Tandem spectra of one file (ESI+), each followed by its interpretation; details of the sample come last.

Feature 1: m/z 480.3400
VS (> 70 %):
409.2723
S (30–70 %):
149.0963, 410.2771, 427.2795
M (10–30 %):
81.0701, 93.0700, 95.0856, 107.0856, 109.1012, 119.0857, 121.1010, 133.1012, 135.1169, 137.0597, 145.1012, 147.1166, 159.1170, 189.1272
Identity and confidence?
Low-mass fragments fit 159.1170 C12H15+, 147.1166 C11H15+, 145.1012 C11H13+, 135.1169 C10H15+, 133.1012 C10H13+, 121.1010 C9H13+, 119.0857 C9H11+, 109.1012 C8H13+, 107.0856 C8H11+, 95.0856 C7H11+, 93.0700 C7H9+, 81.0701 C6H9+. Observed at 4.3 min.

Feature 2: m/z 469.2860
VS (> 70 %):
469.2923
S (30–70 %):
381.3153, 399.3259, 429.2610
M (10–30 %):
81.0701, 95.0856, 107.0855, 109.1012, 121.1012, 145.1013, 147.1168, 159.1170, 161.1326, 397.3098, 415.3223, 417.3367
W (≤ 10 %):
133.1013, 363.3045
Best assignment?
Low-mass fragments fit 161.1326 C12H17+, 159.1170 C12H15+, 147.1168 C11H15+, 145.1013 C11H13+, 133.1013 C10H13+, 121.1012 C9H13+, 109.1012 C8H13+, 107.0855 C8H11+, 95.0856 C7H11+, 81.0701 C6H9+. Observed at 4.4 min.

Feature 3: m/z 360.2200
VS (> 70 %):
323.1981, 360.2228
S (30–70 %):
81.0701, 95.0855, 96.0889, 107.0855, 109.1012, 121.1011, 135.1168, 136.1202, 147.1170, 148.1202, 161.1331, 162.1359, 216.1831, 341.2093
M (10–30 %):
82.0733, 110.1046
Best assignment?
Low-mass fragments fit 161.1331 C12H17+, 147.1170 C11H15+, 135.1168 C10H15+, 121.1011 C9H13+, 109.1012 C8H13+, 107.0855 C8H11+, 95.0855 C7H11+, 81.0701 C6H9+. Observed at 4.4 min.

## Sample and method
Organism or sample type: Rattus norvegicus
Acquired on: Q Exactive
Study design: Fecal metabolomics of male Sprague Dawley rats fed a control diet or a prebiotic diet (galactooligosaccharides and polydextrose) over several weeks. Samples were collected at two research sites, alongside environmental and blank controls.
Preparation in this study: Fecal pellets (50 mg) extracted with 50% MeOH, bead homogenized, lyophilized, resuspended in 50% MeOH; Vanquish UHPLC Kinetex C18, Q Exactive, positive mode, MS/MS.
Material: feces
Study: ONR RatStudy
